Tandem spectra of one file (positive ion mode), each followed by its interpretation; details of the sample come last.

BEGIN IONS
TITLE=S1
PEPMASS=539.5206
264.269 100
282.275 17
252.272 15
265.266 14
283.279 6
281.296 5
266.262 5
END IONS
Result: Likely the lipid Cer 34:1;O2 (C34H67NO3, [M+H]+). What was isolated is the M+1 isotope of that ion. RT = 718 s

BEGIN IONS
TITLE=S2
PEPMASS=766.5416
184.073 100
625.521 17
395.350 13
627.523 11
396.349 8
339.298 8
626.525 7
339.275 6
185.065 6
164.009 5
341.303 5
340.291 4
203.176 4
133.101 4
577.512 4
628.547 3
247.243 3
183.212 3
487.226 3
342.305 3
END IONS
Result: Best ion formula, uncertain: C43H77NO8P+. A better scan would help confirm this. RT = 606 s

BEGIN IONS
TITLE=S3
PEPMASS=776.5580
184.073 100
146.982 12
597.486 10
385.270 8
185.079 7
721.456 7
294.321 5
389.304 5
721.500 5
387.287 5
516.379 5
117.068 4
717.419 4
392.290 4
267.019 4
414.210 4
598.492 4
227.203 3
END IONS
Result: Composition C45H79NO7P+; not identified further. A better scan would help confirm this. RT = 546 s

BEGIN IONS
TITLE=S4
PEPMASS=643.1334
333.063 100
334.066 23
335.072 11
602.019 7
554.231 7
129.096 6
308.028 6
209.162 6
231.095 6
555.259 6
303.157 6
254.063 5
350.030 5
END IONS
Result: Best ion formula, uncertain: C24H28N8NaO8S2+. RT = 256 s

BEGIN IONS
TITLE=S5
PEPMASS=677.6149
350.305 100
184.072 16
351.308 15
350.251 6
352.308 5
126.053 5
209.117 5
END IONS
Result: Assigned ions: 209.117 C12H17O3+, 126.053 C4H9NNaO2+. Best ion formula, uncertain: C40H82N2NaO4+. RT = 509 s

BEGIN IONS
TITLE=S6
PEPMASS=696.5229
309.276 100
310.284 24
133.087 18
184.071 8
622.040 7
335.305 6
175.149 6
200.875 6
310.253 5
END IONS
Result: Composition C36H74NO11+; not identified further. RT = 518 s

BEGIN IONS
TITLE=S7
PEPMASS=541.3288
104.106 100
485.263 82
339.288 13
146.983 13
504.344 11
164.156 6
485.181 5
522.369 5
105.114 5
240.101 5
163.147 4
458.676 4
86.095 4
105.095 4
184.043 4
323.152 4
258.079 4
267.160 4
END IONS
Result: Fragments with one fitting formula: 105.114 C3H13N4+, 104.106 C5H14NO+. Possible markers: 104.106 (choline). RT = 410 s

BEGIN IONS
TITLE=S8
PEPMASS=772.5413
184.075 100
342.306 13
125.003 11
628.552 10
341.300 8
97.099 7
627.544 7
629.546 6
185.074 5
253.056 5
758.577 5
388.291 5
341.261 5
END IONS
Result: Likely the lipid PC 34:3;O (C42H78NO9P, [M+H]+). RT = 538 s

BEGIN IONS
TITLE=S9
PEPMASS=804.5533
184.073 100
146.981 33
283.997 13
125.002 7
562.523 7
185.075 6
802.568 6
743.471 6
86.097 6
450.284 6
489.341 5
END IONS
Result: Best ion formula, uncertain: C44H80NNaO8P+. RT = 576 s

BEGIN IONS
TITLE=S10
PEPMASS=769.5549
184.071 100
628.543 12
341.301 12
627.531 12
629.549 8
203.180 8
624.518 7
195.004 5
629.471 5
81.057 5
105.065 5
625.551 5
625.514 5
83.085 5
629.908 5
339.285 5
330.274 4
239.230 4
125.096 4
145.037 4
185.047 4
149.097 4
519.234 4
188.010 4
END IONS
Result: Best ion formula, uncertain: C43H79NO8P+. What was isolated is the M+1 isotope of that ion. RT = 505 s

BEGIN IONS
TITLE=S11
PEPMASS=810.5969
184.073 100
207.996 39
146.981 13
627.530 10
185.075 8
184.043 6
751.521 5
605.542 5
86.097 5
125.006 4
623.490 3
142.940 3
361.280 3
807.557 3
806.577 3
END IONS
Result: Best ion formula, uncertain: C46H85NO8P+. RT = 790 s

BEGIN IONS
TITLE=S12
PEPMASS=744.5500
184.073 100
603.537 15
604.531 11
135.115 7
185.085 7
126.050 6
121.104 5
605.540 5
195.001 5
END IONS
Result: Best ion formula, uncertain: C41H79NO8P+. RT = 506 s

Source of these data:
Organism: Mus musculus
Mass spectrometer: maXis
Health: healthy
Method: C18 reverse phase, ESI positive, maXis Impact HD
Material: esophagus
Extract: methanol-water (7:3)
Treatment: gavage of Tyrosocholic acid
Background: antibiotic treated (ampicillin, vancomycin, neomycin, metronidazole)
Dataset: Antibiotic Mice All Tissue
MassIVE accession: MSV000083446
